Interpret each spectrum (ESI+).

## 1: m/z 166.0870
166.0875 72 precursor
162.0094 7
149.0786 3
149.0583 3
147.0426 4
143.9987 12
136.9527 2
136.9371 3
123.0446 5 C7H7O2+ (loss of C2H5N)
121.0840 11
121.0339 3
120.0820 100 C8H10N+ (loss of CH2O2)
118.9470 7
113.9606 3
103.0546 2
102.9723 3
85.9629 2
84.9619 11
Ion C9H12NO2+, likely [M+H]+ of C9H11NO2; structure open. A better scan would help confirm this. (p = 0.78). RT = 31 s

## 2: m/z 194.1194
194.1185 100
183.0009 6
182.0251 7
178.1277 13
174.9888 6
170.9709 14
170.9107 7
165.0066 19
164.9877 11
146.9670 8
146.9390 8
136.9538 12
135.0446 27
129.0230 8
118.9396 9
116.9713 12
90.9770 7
Ion formula probably C11H16NO2+. A better scan would help confirm this. RT = 80 s

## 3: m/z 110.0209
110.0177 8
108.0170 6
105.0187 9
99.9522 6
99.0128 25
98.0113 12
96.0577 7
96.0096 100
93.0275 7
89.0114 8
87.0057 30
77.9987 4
Probably not a sample metabolite as such: magnesium adduct ion, MgC2H4N3O+. A better scan would help confirm this. (p = 0.90). RT = 87 s

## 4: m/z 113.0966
113.0958 100 precursor
110.0145 5
95.0863 12 C7H11+ (loss of H2O)
90.9477 5
Ion C7H13O+, likely [M+H]+ of C7H12O; structure open. (p = 0.70). RT = 100 s.
Chance of each structure for C7H12O [M+H]+: 2-methylcyclohexanone, CC1CCCCC1=O: 44%; 3-methylcyclohexanone, CC1CCCC(=O)C1: 11%; 5-Methyl-5-hexen-2-one, C=C(C)CCC(C)=O: 7%; not listed: 38%

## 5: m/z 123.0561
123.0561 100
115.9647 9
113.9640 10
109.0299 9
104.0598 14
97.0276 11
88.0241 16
Ion formula probably C6H7N2O+. A better scan would help confirm this. RT = 101 s

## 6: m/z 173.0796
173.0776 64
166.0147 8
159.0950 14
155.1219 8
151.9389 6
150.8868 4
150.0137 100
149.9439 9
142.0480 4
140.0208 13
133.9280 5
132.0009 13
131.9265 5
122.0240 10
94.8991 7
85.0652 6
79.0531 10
Ion formula probably C6H14NaO4+. This spectrum alone may not be enough to confirm it. Some main peaks are unassigned, so the spectrum may be mixed. RT = 130 s

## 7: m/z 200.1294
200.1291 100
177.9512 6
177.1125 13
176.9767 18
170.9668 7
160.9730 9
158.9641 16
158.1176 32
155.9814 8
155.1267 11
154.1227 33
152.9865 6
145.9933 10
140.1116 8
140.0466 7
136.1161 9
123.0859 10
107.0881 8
Ion formula probably C10H18NO3+. RT = 132 s

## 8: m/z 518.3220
518.3272 100 precursor
515.3250 4
498.5193 5
498.4892 4
481.4589 5
480.8489 5
451.5018 5
395.4880 5
367.8910 5
364.8979 6
330.9266 5
323.2197 4
313.9823 5
299.8657 5
184.0747 60
159.0428 5 C3H12O5P+
124.9996 12 C2H6O4P+
104.1018 7
A weak lead: LPC 18:3, C26H48NO7P, [M+H]+. (p = 0.58). RT = 212 s

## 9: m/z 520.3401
520.3420 47 precursor
507.5007 3
502.3364 2
498.4915 4
482.9025 2
184.0748 100
125.0013 9 C2H6O4P+
86.0973 4
Ion C26H51NO7P+, likely [M+H]+ of C26H50NO7P; structure open. A better scan would help confirm this. (p = 0.78). RT = 222 s

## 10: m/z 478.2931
478.2932 100 precursor
460.2806 16 C23H43NO6P+ (loss of H2O)
434.0441 8
417.2337 11
408.3041 7
400.9248 7
399.0247 10
378.8931 8
377.7601 8
338.2791 18
337.2752 70 C21H37O3+ (loss of C2H8NO4P)
318.0701 8
307.0959 7 C12H20O7P+ (loss of C11H25N)
306.2816 13 C20H36NO+ (loss of C3H9O6P)
249.0602 7
217.0725 7
198.0746 9
184.0746 7
Ion formula probably C23H45NO7P+. Likely class: Glycerophospholipids. (p = 0.80). RT = 228 s

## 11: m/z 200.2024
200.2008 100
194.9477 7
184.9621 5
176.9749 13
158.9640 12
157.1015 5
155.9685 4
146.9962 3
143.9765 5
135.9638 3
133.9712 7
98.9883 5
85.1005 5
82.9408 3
No annotation. RT = 228 s

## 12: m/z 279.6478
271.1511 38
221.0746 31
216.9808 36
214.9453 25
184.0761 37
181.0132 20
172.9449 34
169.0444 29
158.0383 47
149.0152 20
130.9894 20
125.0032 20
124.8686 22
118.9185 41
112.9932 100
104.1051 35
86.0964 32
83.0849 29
Unknown. RT = 232 s

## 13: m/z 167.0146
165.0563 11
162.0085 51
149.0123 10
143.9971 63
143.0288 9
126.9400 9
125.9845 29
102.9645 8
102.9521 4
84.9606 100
Probably not a sample metabolite as such: manganese adduct ion, MnC6H10NO+. (p = 0.63). RT = 259 s

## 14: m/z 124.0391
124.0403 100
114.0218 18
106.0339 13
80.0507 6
Ion C6H6NO2+, likely [M+H]+ of C6H5NO2; structure open. RT = 270 s

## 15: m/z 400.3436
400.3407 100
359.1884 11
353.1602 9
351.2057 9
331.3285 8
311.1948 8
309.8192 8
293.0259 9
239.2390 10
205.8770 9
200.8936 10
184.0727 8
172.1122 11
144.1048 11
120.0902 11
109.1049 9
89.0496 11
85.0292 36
Ion formula probably C23H46NO4+. RT = 273 s

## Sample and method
Sample origin: Mus musculus
MS platform: Bruker impact HD (Q-TOF)
Material: serum
Time: embryonic day 17.5
Data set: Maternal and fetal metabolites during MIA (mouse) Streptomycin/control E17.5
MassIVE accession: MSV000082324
